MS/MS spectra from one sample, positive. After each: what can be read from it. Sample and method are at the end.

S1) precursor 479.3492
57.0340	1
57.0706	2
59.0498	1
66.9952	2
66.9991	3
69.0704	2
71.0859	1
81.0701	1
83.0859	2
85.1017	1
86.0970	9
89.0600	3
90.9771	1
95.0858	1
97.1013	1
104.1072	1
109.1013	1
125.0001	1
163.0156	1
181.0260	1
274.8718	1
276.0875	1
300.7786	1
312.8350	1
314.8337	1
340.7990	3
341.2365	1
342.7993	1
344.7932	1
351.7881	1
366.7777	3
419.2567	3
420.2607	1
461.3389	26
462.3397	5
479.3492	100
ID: Neutral losses: H2O to 461.3389. Fragments with one fitting formula: 104.1072 C5H14NO+, 89.0600 C4H9O2+, 86.0970 C5H12N+, 83.0859 C6H11+, 71.0859 C5H11+, 69.0704 C5H9+, 57.0706 C4H9+. Candidate ion formulas, none certain: C27H47N2O5+, score 0.28. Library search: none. RT = 46.6 min

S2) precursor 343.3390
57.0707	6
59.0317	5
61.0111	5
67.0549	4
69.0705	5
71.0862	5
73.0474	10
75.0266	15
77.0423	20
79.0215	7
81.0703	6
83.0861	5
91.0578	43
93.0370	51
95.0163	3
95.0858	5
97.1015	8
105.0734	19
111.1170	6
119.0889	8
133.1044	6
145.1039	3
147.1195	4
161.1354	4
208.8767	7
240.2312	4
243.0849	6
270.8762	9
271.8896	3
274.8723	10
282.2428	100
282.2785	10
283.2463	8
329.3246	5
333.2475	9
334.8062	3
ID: Fragments with one fitting formula: 111.1170 C8H15+, 97.1015 C7H13+, 95.0858 C7H11+, 83.0861 C6H11+, 81.0703 C6H9+, 57.0707 C4H9+. No confident formula. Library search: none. RT = 46.6 min

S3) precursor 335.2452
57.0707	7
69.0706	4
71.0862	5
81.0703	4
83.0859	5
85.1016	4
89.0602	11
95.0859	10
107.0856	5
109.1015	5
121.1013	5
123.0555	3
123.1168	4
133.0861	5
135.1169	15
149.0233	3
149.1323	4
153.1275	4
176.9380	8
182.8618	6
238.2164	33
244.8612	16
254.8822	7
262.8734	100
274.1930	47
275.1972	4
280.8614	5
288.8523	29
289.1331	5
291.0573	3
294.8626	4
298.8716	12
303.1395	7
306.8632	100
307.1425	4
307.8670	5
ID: Fragments with one fitting formula: 135.1169 C10H15+, 133.0861 C6H13O3+, 121.1013 C9H13+, 95.0859 C7H11+, 89.0602 C4H9O2+, 57.0707 C4H9+. No confident formula. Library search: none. RT = 46.6 min

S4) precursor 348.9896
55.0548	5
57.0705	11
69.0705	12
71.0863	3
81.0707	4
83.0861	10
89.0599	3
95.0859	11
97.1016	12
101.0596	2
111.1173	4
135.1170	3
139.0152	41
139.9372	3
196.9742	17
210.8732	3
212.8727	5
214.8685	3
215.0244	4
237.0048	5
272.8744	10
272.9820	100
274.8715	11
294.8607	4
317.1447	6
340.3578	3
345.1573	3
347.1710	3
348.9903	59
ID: [M+Na]+ of C9H18Cl3O4P; probably Tris(1-chloro-2-propyl)phosphate, CC(CCl)OP(=O)(OC(C)CCl)OC(C)CCl or a near isomer. RT = 46.6 min.
Assigned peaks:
55.0548 = C4H7+
57.0705 = C4H9+
69.0705 = C5H9+
83.0861 = C6H11+
95.0859 = C7H11+
97.1016 = C7H13+
111.1173 = C8H15+
348.9903 = C9H18Cl3NaO4P+ precursor
Possible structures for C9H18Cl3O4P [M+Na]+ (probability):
Tris(1-chloro-2-propyl)phosphate, CC(CCl)OP(=O)(OC(C)CCl)OC(C)CCl 25%
bis(1-chloropropan-2-yl) 2-chloropropyl phosphate, CC(Cl)COP(=O)(OC(C)CCl)OC(C)CCl 6%
Tris(2-chloropropyl) phosphate, CC(Cl)COP(=O)(OCC(C)Cl)OCC(C)Cl 6%
Tris(3-chloropropyl) phosphate, O=P(OCCCCl)(OCCCCl)OCCCCl 5%
something else 58%

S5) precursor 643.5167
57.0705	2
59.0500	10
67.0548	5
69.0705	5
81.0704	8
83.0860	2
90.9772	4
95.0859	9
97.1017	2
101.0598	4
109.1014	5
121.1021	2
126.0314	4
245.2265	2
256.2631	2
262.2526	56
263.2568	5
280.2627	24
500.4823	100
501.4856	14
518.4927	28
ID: [M+H]+ of C36H71N2O5P; a weak lead is CCCCCCCCCC=CCCC=CC(O)C(COP(=O)(O)CCN)NC(=O)CCCCCCCCCCCCCCC or something close to it. RT = 46.6 min.
Assigned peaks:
59.0500 = C3H7O+
67.0548 = C5H7+
69.0705 = C5H9+
81.0704 = C6H9+
95.0859 = C7H11+
101.0598 = C5H9O2+
109.1014 = C8H13+
126.0314 = C2H9NO3P+
262.2526 = C18H32N+
500.4823 = C34H62NO+
518.4927 = C34H64NO2+
Possible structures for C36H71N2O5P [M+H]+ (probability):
CCCCCCCCCC=CCCC=CC(O)C(COP(=O)(O)CCN)NC(=O)CCCCCCCCCCCCCCC 38%
something else 62%

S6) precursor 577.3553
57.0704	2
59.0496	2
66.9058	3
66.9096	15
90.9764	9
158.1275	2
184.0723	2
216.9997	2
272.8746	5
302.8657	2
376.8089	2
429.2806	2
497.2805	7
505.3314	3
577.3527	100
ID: Fragments with one fitting formula: 59.0496 C3H7O+, 57.0704 C4H9+. No confident formula. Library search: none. RT = 46.6 min

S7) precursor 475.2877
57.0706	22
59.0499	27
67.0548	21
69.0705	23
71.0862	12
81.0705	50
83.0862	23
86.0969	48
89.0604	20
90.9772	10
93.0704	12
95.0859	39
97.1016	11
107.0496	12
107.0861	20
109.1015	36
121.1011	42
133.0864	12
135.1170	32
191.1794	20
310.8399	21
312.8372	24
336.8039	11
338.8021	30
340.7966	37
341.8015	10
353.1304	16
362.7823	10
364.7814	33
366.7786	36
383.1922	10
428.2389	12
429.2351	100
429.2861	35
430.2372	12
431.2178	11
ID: Fragments with one fitting formula: 135.1170 C10H15+, 133.0864 C6H13O3+, 121.1011 C9H13+, 109.1015 C8H13+, 107.0861 C8H11+, 107.0496 C7H7O+, 97.1016 C7H13+, 95.0859 C7H11+, 93.0704 C7H9+, 89.0604 C4H9O2+, 86.0969 C5H12N+, 83.0862 C6H11+, 81.0705 C6H9+, 71.0862 C5H11+, 69.0705 C5H9+, 67.0548 C5H7+, 59.0499 C3H7O+, 57.0706 C4H9+. No confident formula. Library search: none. RT = 46.6 min

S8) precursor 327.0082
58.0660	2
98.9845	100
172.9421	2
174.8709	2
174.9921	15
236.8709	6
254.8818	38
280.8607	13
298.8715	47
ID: Best ion formula, uncertain: C9H19Cl3O4P+. RT = 46.6 min

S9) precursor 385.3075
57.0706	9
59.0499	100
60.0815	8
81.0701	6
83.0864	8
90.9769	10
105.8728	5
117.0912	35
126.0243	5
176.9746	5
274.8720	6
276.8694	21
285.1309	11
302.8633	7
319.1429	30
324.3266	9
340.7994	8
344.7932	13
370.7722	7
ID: Fragments with one fitting formula: 117.0912 C6H13O2+, 83.0864 C6H11+, 81.0701 C6H9+, 60.0815 C3H10N+, 59.0499 C3H7O+, 57.0706 C4H9+. Candidate ion formulas, none certain: C21H41N2O4+, score 0.12. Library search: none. RT = 46.6 min

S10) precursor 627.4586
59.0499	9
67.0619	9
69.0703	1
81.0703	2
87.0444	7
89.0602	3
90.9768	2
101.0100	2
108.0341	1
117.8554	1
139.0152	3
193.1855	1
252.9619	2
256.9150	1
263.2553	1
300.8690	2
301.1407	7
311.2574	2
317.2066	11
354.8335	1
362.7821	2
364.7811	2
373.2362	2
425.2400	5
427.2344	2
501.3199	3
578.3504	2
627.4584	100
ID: Fragments with one fitting formula: 89.0602 C4H9O2+, 87.0444 C4H7O2+, 81.0703 C6H9+, 69.0703 C5H9+, 59.0499 C3H7O+. No confident formula. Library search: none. RT = 46.7 min

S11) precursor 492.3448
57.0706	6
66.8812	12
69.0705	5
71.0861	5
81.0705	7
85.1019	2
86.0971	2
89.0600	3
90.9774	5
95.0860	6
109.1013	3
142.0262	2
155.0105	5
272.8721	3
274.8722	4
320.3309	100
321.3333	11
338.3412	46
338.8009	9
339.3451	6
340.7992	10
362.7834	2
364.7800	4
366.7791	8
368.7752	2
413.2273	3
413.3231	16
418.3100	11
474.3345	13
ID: Likely the lipid LPE O-20:2 (C25H50NO6P, [M+H]+). RT = 46.7 min.
Assigned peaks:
57.0706 = C4H9+
69.0705 = C5H9+
71.0861 = C5H11+
81.0705 = C6H9+
95.0860 = C7H11+
155.0105 = C3H8O5P+
320.3309 = C22H42N+
338.3412 = C22H44NO+
418.3100 = C22H45NO4P+ (C3H6O2 lost)
474.3345 = C25H49NO5P+ (H2O lost)

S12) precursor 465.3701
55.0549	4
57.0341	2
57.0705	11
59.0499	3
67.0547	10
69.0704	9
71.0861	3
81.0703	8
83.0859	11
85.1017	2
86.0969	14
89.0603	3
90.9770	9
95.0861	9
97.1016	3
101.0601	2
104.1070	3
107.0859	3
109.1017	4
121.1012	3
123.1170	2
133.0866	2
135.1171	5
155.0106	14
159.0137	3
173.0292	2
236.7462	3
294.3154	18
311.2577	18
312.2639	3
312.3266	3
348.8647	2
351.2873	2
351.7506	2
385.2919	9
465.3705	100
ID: Fragments with one fitting formula: 135.1171 C10H15+, 133.0866 C6H13O3+, 123.1170 C9H15+, 121.1012 C9H13+, 109.1017 C8H13+, 107.0859 C8H11+, 104.1070 C5H14NO+, 101.0601 C5H9O2+, 97.1016 C7H13+, 95.0861 C7H11+, 89.0603 C4H9O2+, 86.0969 C5H12N+, 85.1017 C6H13+, 83.0859 C6H11+, 81.0703 C6H9+, 71.0861 C5H11+, 69.0704 C5H9+, 67.0547 C5H7+, 59.0499 C3H7O+, 57.0705 C4H9+, 57.0341 C3H5O+, 55.0549 C4H7+. No confident formula. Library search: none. RT = 46.7 min

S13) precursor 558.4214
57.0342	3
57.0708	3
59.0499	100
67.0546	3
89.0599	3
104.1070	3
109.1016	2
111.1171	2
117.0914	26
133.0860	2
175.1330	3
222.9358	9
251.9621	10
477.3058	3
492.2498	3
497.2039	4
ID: [M+NH4]+ of C27H56O10; best candidate, uncertain: PPG (9), CC(O)COC(C)COC(C)COC(C)COC(C)COC(C)COC(C)COC(C)COC(C)CO. Class: Organooxygen compounds. RT = 46.7 min.
Assigned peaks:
59.0499 = C3H7O+
117.0914 = C6H13O2+
Possible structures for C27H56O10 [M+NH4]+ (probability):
PPG (9), CC(O)COC(C)COC(C)COC(C)COC(C)COC(C)COC(C)COC(C)COC(C)CO 57%
something else 43%

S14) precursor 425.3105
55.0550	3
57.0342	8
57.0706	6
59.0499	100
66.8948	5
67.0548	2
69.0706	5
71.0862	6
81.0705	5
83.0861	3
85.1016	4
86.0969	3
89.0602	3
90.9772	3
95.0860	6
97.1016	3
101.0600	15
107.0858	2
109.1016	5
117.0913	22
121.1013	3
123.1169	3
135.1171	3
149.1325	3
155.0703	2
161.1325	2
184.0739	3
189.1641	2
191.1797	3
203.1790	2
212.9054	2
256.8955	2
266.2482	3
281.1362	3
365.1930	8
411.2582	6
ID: [M+H]+ of C21H44O8; probably PPG (7), CC(O)COC(C)COC(C)COC(C)COC(C)COC(C)COC(C)CO or a near isomer. RT = 46.7 min.
Assigned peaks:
57.0342 = C3H5O+
57.0706 = C4H9+
59.0499 = C3H7O+
69.0706 = C5H9+
71.0862 = C5H11+
81.0705 = C6H9+
95.0860 = C7H11+
101.0600 = C5H9O2+
109.1016 = C8H13+
117.0913 = C6H13O2+
Possible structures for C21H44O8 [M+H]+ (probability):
PPG (7), CC(O)COC(C)COC(C)COC(C)COC(C)COC(C)COC(C)CO 26%
CC(O)COCC(C)OCC(C)OCC(C)OCC(C)OCC(C)OCC(C)O 6%
something else 68%

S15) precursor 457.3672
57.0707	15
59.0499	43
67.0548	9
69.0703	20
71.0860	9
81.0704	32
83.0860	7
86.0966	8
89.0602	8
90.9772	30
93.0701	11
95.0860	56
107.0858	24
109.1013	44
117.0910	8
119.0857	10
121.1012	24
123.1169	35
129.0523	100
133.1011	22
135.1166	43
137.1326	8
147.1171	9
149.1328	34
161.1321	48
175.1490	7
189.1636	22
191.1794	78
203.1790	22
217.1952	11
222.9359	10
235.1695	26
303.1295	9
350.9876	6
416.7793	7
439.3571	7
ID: Ion C30H49O3+, likely [M+H]+ of C30H48O3; structure open. RT = 46.7 min.
Assigned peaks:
57.0707 = C4H9+
59.0499 = C3H7O+
67.0548 = C5H7+
69.0703 = C5H9+
71.0860 = C5H11+
81.0704 = C6H9+
83.0860 = C6H11+
93.0701 = C7H9+
95.0860 = C7H11+
107.0858 = C8H11+
109.1013 = C8H13+
117.0910 = C6H13O2+
119.0857 = C9H11+
121.1012 = C9H13+
123.1169 = C9H15+
133.1011 = C10H13+
135.1166 = C10H15+
137.1326 = C10H17+
147.1171 = C11H15+
149.1328 = C11H17+
161.1321 = C12H17+
175.1490 = C13H19+
189.1636 = C14H21+
191.1794 = C14H23+
203.1790 = C15H23+
217.1952 = C16H25+
235.1695 = C15H23O2+
439.3571 = C30H47O2+ (H2O lost)
Possible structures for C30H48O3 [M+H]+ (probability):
Oleanolic acid, CC1(C)CCC2(C(=O)O)CCC3(C)C(=CCC4C5(C)CCC(O)C(C)(C)C5CCC43C)C2C1 13%
Dulcioic acid, CC1C(C(=O)O)CCC2(C)CCC3(C)C(=CCC4C5(C)CCC(O)C(C)(C)C5CCC43C)C12 6%
Oleanolic Acid (Caryophyllin), CC1(C)CC(C(=O)O)C2CCC3(C)C(=CCC4C5(C)CCC(O)C(C)(C)C5CCC43C)C2C1 6%
Katonic acid, CC1(C(=O)O)CCC2(C)CCC3(C)C(=CCC4C5(C)CCC(O)C(C)(C)C5CCC43C)C2C1 5%
Ursolic acid (Malol), CC1CC(C(=O)O)C2CCC3(C)C(=CCC4C5(C)CCC(O)C(C)(C)C5CCC43C)C2C1C 5%
something else 65%

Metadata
Source: Bathymodiolus azoricus
Acquired on: Q Exactive
Preparation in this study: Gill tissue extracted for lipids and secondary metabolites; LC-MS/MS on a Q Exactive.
Sample metadata: material: gill tissue
Project: Bathymodiolus comp
Accession: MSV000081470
